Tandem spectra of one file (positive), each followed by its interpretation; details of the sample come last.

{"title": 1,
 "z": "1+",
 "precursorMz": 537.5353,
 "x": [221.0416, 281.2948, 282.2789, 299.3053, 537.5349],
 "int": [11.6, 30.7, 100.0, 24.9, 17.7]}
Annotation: [M+H]+ of C34H68N2O2; probably N-[2-(hexadecanoylamino)ethyl]hexadecanamide, CCCCCCCCCCCCCCCC(=O)NCCNC(=O)CCCCCCCCCCCCCCC or a near isomer. Likely class: Fatty Acyls. Confidence 0.72. Retention time: 13.5 min.
Annotated peaks: 537.5349 C34H69N2O2+ (precursor); 282.2789 C18H36NO+; 281.2948 C18H37N2+
Chance of each structure for C34H68N2O2 [M+H]+: N-[2-(hexadecanoylamino)ethyl]hexadecanamide, CCCCCCCCCCCCCCCC(=O)NCCNC(=O)CCCCCCCCCCCCCCC (0.72); 2-hexyl-N-[2-(2-hexyldecanoylamino)ethyl]decanamide, CCCCCCCCC(CCCCCC)C(=O)NCCNC(=O)C(CCCCCC)CCCCCCCC (0.04); something else (0.24)

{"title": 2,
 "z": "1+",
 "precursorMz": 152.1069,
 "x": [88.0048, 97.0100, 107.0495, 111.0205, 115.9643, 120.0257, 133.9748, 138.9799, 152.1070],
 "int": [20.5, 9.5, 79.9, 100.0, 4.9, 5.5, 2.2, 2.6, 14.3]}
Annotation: Best ion formula, uncertain: C9H14NO+. Some main peaks are unassigned, so the spectrum may be mixed. Retention time: 13.5 min.

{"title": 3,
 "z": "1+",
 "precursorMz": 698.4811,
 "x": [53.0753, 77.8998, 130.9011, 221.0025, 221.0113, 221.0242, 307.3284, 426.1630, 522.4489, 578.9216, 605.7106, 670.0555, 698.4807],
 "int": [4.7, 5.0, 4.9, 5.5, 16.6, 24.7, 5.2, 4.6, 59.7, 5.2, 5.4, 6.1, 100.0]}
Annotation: Ion C36H69NNaO10+, likely [M+Na]+ of C36H69NO10; structure open. This ion alone may not settle the call. Confidence 0.89. Retention time: 13.5 min.
Annotated peaks: 698.4807 C36H69NNaO10+ (precursor); 522.4489 C30H61NNaO4+

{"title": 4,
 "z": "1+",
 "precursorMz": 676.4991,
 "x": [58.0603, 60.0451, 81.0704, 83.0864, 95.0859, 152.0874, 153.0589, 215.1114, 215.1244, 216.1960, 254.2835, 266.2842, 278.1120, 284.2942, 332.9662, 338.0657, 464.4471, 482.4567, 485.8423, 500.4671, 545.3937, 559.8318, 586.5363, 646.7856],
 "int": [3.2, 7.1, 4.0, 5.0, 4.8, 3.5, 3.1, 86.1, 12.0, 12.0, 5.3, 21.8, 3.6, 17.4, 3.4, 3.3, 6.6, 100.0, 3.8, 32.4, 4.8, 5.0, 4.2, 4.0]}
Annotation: Ion C36H70NO10+, likely [M+H]+ of C36H69NO10; structure open. This scan alone may not settle the call. Confidence 0.88. Retention time: 13.5 min.
Annotated peaks: 500.4671 C30H62NO4+; 482.4567 C30H60NO3+; 464.4471 C30H58NO2+; 266.2842 C18H36N+; 216.1960 C12H26NO2+; 95.0859 C7H11+; 83.0864 C6H11+; 60.0451 C2H6NO+
Chance of each structure for C36H69NO10 [M+H]+: CCCCCCCCCCCCCCCC(O)C(COC1OC(C(=O)O)C(O)C(O)C1O)NC(=O)C(O)CCCCCCCCCC (in silico) (0.15); something else (0.85)

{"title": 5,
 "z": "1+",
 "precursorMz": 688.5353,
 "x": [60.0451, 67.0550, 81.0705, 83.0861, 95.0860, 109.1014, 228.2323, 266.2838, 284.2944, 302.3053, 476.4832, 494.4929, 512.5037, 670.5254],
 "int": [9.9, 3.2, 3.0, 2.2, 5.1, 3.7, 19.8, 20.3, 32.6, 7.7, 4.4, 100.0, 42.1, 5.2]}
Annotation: [M+H]+ of C38H73NO9; probably alpha-glucuronyl ceramide, CCCCCCCCCCCCCCCC(O)C(COC1OC(C(=O)O)C(O)C(O)C1O)NC(=O)CCCCCCCCCCCCC or a near isomer. Likely class: Sphingolipids. Confidence 0.75. Retention time: 13.5 min.
Annotated peaks: 670.5254 C38H72NO8+; 512.5037 C32H66NO3+; 494.4929 C32H64NO2+; 476.4832 C32H62NO+; 302.3053 C18H40NO2+; 228.2323 C14H30NO+; 95.0860 C7H11+; 60.0451 C2H6NO+
Chance of each structure for C38H73NO9 [M+H]+: alpha-glucuronyl ceramide, CCCCCCCCCCCCCCCC(O)C(COC1OC(C(=O)O)C(O)C(O)C1O)NC(=O)CCCCCCCCCCCCC (0.75); something else (0.25)

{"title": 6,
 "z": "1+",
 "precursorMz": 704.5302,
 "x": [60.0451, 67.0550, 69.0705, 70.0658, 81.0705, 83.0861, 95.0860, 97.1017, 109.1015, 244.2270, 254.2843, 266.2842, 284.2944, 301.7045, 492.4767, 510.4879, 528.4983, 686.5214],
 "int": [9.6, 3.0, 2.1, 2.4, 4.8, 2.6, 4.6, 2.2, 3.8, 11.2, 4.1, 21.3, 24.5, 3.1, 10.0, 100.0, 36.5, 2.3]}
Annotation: Tentatively Alpha-Galactouronosylceramide II, CCCCCCCCCCCCCCCC(O)C(COC1OC(C(=O)O)C(O)C(O)C1O)NC(=O)C(O)CCCCCCCCCCCC or a related isomer (C38H73NO10, [M+H]+). Likely class: Sphingolipids. Confidence 0.70. Retention time: 13.5 min.
Annotated peaks: 528.4983 C32H66NO4+; 510.4879 C32H64NO3+; 266.2842 C18H36N+; 254.2843 C17H36N+; 244.2270 C14H30NO2+; 95.0860 C7H11+; 81.0705 C6H9+; 60.0451 C2H6NO+
Chance of each structure for C38H73NO10 [M+H]+: Alpha-Galactouronosylceramide II, CCCCCCCCCCCCCCCC(O)C(COC1OC(C(=O)O)C(O)C(O)C1O)NC(=O)C(O)CCCCCCCCCCCC (0.70); something else (0.30)

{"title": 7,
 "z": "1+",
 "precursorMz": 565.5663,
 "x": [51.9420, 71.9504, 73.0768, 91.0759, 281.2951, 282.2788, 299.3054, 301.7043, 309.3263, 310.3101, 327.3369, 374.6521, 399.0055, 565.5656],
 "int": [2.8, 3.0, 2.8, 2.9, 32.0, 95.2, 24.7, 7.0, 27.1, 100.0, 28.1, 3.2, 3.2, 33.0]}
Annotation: The ion is C36H73N2O2+. Likely class: Fatty Acyls. Confidence 1.00. Retention time: 13.5 min.
Annotated peaks: 565.5656 C36H73N2O2+ (precursor); 327.3369 C20H43N2O+; 309.3263 C20H41N2+; 299.3054 C18H39N2O+; 282.2788 C18H36NO+; 281.2951 C18H37N2+

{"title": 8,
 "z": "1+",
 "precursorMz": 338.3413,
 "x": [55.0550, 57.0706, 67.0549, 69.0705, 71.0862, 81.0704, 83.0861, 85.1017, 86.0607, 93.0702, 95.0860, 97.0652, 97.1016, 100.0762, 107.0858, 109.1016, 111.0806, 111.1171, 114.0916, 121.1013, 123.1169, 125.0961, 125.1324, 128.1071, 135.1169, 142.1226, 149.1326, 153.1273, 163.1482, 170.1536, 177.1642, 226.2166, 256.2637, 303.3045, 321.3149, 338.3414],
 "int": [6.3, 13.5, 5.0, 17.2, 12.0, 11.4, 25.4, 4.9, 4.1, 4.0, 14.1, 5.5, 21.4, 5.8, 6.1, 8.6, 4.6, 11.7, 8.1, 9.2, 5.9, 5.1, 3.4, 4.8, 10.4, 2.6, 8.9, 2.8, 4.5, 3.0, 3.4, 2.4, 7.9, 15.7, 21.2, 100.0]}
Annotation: Ion C22H44NO+, likely [M+H]+ of C22H43NO; structure open. Likely class: Fatty Acyls. Confidence 0.95. Retention time: 13.5 min.
Annotated peaks: 338.3414 C22H44NO+ (precursor); 321.3149 C22H41O+; 303.3045 C22H39+; 256.2637 C16H34NO+; 226.2166 C14H28NO+; 177.1642 C13H21+; 170.1536 C10H20NO+; 163.1482 C12H19+; 153.1273 C10H17O+; 149.1326 C11H17+; 142.1226 C8H16NO+; 135.1169 C10H15+; 128.1071 C7H14NO+; 125.1324 C9H17+; 125.0961 C8H13O+; 123.1169 C9H15+; 121.1013 C9H13+; 114.0916 C6H12NO+; 111.1171 C8H15+; 111.0806 C7H11O+; 109.1016 C8H13+; 107.0858 C8H11+; 100.0762 C5H10NO+; 97.1016 C7H13+; 97.0652 C6H9O+; 95.0860 C7H11+; 93.0702 C7H9+; 86.0607 C4H8NO+; 85.1017 C6H13+; 83.0861 C6H11+; 81.0704 C6H9+; 71.0862 C5H11+; 69.0705 C5H9+; 67.0549 C5H7+; 57.0706 C4H9+; 55.0550 C4H7+

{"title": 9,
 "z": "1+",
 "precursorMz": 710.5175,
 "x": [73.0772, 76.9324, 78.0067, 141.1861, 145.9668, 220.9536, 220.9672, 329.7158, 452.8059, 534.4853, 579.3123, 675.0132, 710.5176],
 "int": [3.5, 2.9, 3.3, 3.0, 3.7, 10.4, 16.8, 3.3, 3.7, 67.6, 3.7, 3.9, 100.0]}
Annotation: Tentatively alpha-glucuronyl ceramide, CCCCCCCCCCCCCCCC(O)C(COC1OC(C(=O)O)C(O)C(O)C1O)NC(=O)CCCCCCCCCCCCC or a related isomer (C38H73NO9, [M+Na]+). Likely class: Sphingolipids. This ion alone may not settle the call. Confidence 0.67. Retention time: 13.5 min.
Annotated peaks: 710.5176 C38H73NNaO9+ (precursor); 534.4853 C32H65NNaO3+

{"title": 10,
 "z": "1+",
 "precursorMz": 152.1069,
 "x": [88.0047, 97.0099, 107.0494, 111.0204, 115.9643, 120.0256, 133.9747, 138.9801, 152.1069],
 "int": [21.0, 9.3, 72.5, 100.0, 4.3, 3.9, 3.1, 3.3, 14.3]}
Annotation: Best ion formula, uncertain: C9H14NO+. Some main peaks are unassigned, so the spectrum may be mixed. Retention time: 13.6 min.

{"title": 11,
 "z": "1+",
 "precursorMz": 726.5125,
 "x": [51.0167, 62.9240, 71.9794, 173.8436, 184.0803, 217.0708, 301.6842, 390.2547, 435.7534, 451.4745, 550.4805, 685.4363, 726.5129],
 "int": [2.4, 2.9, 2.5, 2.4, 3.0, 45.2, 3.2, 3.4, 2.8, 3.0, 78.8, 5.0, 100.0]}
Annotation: Best ion formula, uncertain: C38H73NNaO10+. Confidence 0.72. Retention time: 13.6 min.
Annotated peaks: 726.5129 C38H73NNaO10+ (precursor); 550.4805 C32H65NNaO4+; 217.0708 C9H13O6+
Chance of each structure for C38H73NO10 [M+Na]+: Alpha-Galactouronosylceramide II, CCCCCCCCCCCCCCCC(O)C(COC1OC(C(=O)O)C(O)C(O)C1O)NC(=O)C(O)CCCCCCCCCCCC (0.30); CCCCCCCCCCCCCCC(O)C(O)C(COC1OC(C(=O)O)C(O)C(O)C1O)NC(=O)CCCCCCCCCCCCC (in silico) (0.05); something else (0.65)

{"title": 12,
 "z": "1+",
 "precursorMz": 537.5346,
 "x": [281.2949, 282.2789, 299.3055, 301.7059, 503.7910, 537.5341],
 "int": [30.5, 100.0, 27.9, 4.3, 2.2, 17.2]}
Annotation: [M+H]+ of C34H68N2O2; probably N-[2-(hexadecanoylamino)ethyl]hexadecanamide, CCCCCCCCCCCCCCCC(=O)NCCNC(=O)CCCCCCCCCCCCCCC or a near isomer. Likely class: Fatty Acyls. Confidence 0.72. Retention time: 13.6 min.
Annotated peaks: 537.5341 C34H69N2O2+ (precursor); 299.3055 C18H39N2O+; 282.2789 C18H36NO+; 281.2949 C18H37N2+
Chance of each structure for C34H68N2O2 [M+H]+: N-[2-(hexadecanoylamino)ethyl]hexadecanamide, CCCCCCCCCCCCCCCC(=O)NCCNC(=O)CCCCCCCCCCCCCCC (0.72); 2-hexyl-N-[2-(2-hexyldecanoylamino)ethyl]decanamide, CCCCCCCCC(CCCCCC)C(=O)NCCNC(=O)C(CCCCCC)CCCCCCCC (0.04); something else (0.24)

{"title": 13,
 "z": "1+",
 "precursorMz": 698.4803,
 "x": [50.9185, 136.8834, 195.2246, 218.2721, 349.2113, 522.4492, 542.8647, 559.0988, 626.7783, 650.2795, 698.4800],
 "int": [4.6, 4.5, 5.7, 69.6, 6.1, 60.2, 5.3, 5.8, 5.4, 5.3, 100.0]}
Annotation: The ion is C36H69NNaO10+. This ion alone may not settle the call. Retention time: 13.6 min.

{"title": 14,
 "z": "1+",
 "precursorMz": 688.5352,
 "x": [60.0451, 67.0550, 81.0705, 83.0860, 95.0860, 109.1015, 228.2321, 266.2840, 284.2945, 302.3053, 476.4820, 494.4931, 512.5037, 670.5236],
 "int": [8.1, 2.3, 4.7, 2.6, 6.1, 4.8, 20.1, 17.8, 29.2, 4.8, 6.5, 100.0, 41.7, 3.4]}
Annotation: [M+H]+ of C38H73NO9; probably alpha-glucuronyl ceramide, CCCCCCCCCCCCCCCC(O)C(COC1OC(C(=O)O)C(O)C(O)C1O)NC(=O)CCCCCCCCCCCCC or a near isomer. Likely class: Sphingolipids. Confidence 0.75. Retention time: 13.6 min.
Annotated peaks: 512.5037 C32H66NO3+; 494.4931 C32H64NO2+; 302.3053 C18H40NO2+; 284.2945 C18H38NO+; 266.2840 C18H36N+; 228.2321 C14H30NO+; 109.1015 C8H13+; 95.0860 C7H11+; 81.0705 C6H9+; 60.0451 C2H6NO+
Chance of each structure for C38H73NO9 [M+H]+: alpha-glucuronyl ceramide, CCCCCCCCCCCCCCCC(O)C(COC1OC(C(=O)O)C(O)C(O)C1O)NC(=O)CCCCCCCCCCCCC (0.75); something else (0.25)

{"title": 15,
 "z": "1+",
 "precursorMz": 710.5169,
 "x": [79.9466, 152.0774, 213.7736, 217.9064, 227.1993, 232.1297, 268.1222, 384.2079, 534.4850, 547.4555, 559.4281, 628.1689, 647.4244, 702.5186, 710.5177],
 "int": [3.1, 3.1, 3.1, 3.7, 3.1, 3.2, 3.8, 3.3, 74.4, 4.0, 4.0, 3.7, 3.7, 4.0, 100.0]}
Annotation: The ion is C38H73NNaO9+. This ion alone may not settle the call. Retention time: 13.6 min.

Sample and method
Source given for the study: environmental samples
Sample metadata: extract: PPL solid-phase extraction; method: laboratory 8; material: marine dissolved organic matter, PPL extract
Title: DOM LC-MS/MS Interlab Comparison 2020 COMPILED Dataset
